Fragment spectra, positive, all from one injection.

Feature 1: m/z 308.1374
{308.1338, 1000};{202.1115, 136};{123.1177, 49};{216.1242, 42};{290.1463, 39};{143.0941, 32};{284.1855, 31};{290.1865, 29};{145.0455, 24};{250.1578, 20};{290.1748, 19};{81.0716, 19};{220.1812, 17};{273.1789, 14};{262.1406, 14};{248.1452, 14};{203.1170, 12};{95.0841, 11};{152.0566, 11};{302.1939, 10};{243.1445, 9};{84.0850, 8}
Formula candidates: C18H18N3O2+, score 0.11. Small ions: 123.1177 C9H15+. RT = 14.0 min

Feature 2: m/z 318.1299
{192.1004, 1000};{318.1299, 702} [precursor];{144.1032, 416} [C7H14NO2+ loss of C8H7NaO3];{272.1956, 220};{181.0492, 217} [C9H9O4+ loss of C6H12NNaO];{202.1042, 188} [C7H17NNaO4+ loss of C8H4O];{300.1980, 158};{212.1549, 143};{123.1173, 143} [C9H15+ loss of C6H6NNaO5];{300.1834, 142};{272.1084, 135};{162.1082, 125};{157.0871, 115} [C8H13O3+ loss of C7H8NNaO2];{272.2120, 104};{245.1438, 99};{272.1465, 97};{254.1964, 93};{202.1170, 87};{301.0985, 85};{300.1360, 81};{130.0776, 80};{184.1319, 79}
Best ion formula, uncertain: C15H21NNaO5+. RT = 14.2 min

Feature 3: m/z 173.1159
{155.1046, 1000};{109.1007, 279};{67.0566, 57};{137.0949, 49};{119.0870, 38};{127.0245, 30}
Ion formula C9H17O3+; adduct and structure open. This scan alone may not settle the call. RT = 14.7 min

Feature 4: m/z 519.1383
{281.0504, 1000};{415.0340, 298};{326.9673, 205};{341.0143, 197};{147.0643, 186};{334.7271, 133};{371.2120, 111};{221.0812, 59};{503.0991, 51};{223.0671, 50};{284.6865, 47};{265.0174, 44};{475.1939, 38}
Likely siloxane background ion. RT = 14.6 min

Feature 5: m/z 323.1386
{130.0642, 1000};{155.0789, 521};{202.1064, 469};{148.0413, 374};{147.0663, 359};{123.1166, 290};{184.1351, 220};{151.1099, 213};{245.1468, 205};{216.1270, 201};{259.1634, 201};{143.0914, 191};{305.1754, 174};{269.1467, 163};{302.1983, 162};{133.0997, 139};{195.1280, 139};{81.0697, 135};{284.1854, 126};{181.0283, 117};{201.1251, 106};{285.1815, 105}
Small ions: 143.0914 C5H11N4O+, 123.1166 C9H15+, 81.0697 C6H9+. RT = 14.2 min

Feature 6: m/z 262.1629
{227.1260, 1000} [C12H19O4+ loss of H2O + NH3];{244.0912, 164};{209.1140, 159};{127.0736, 149};{245.1364, 143} [C12H21O5+ loss of NH3];{202.1094, 130};{204.0051, 125};{185.1154, 105};{167.1024, 101};{158.9723, 88};{163.1097, 70};{145.9633, 61};{99.0795, 55} [C6H11O+ loss of C6H13NO4];{213.1514, 53};{160.0157, 51};{244.1355, 46};{139.1081, 37};{216.0225, 36};{130.9771, 33};{256.1946, 33};{228.8172, 31};{135.1116, 31}
Best ion formula, uncertain: C12H24NO5+. RT = 14.1 min

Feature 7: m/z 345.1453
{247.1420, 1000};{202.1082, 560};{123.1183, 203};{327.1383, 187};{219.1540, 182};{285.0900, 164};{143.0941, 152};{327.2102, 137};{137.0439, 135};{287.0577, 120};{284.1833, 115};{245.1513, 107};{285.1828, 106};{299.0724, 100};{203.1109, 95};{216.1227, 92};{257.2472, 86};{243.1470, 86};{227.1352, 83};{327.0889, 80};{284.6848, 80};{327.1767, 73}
Formula candidates: C15H25N2O5S+, score 0.17. RT = 14.0 min

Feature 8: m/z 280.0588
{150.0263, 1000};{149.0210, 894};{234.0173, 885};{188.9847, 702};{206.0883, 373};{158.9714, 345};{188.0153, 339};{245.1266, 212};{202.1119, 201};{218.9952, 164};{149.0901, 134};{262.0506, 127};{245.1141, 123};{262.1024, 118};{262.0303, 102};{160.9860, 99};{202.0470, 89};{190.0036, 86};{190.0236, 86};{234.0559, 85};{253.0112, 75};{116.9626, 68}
Formula candidates: C8H14N3O6S+, score 0.53. If right, neutral C8H13N3O6S, [M+H]+. Assuming C8H14N3O6S+: assigned ions: 262.0506 C8H12N3O5S+, 234.0559 C7H12N3O4S+, 234.0173 C6H8N3O5S+, 218.9952 C7H7O6S+, 202.0470 C6H8N3O5+, 188.9847 C6H5O5S+. Neutral losses: H2O to 262.0506, C2H6O to 234.0173. RT = 14.2 min

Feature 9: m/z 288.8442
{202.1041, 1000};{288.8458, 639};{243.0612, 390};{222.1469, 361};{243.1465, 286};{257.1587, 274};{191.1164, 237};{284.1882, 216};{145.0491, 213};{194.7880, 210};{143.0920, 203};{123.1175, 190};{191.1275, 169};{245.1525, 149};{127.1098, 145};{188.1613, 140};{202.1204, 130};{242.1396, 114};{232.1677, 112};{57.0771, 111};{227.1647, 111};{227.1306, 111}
No annotation. RT = 14.3 min

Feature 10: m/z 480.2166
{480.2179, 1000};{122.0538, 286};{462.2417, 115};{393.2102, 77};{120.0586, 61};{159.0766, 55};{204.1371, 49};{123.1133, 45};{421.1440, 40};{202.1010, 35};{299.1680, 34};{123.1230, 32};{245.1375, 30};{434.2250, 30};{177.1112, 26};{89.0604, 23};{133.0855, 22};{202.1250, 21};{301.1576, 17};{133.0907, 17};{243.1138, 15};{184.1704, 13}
Neutral losses: C3H9N to 421.1440. Small ions: 89.0604 C4H9O2+. RT = 14.7 min

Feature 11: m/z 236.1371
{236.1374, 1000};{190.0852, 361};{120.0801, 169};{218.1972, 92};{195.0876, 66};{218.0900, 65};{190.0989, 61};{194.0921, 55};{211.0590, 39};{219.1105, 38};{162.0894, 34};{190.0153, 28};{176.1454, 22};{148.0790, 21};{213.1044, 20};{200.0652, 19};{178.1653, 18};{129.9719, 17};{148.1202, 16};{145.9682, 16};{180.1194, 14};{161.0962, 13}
Formula candidates: C12H18N3O2+, score 0.67. Assuming C12H18N3O2+: main product ions: 194.0921 C9H12N3O2+, 190.0852 C11H12NO2+, 120.0801 C8H10N+. Neutral losses: NH3 to 219.1105, C3H6 to 194.0921. RT = 14.6 min

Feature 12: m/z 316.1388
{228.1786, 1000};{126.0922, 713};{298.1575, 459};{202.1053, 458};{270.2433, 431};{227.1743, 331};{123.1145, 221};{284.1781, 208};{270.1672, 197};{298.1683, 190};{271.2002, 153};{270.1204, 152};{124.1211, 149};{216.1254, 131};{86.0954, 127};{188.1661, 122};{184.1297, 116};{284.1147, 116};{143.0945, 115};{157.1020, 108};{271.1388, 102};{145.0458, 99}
Neutral losses: CH4O to 284.1147. Small ions: 157.1020 C12H13+, 126.0922 C7H12NO+, 86.0954 C5H12N+. RT = 14.3 min

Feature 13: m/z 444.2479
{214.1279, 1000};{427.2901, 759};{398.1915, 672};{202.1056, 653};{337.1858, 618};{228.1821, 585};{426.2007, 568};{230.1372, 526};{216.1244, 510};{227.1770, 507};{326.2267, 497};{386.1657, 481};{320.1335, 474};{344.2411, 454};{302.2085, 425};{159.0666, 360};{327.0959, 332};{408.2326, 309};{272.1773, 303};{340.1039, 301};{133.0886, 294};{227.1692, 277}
Not annotated. RT = 14.3 min

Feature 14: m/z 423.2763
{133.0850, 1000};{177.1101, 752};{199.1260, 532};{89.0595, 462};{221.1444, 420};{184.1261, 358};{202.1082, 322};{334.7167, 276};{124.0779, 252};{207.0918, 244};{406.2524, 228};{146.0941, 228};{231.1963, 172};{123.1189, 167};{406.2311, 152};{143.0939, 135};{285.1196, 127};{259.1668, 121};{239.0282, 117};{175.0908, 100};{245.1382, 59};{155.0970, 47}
Neutral losses: NH3 to 406.2524. Small ions: 89.0595 C4H9O2+. RT = 14.2 min

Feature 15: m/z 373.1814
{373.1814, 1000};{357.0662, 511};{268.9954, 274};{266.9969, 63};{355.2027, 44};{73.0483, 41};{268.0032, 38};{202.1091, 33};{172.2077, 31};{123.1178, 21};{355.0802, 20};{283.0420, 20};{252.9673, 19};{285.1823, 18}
Best ion formula, uncertain: C16H30NaO8+. Another ion of the same compound would help confirm this. RT = 14.3 min

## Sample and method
Acquired on: TripleTOF 5600
Run details: method: TripleTOF 5600+ positive, Phenyl-Hexyl nanoLC; run type: pooled QC
Project: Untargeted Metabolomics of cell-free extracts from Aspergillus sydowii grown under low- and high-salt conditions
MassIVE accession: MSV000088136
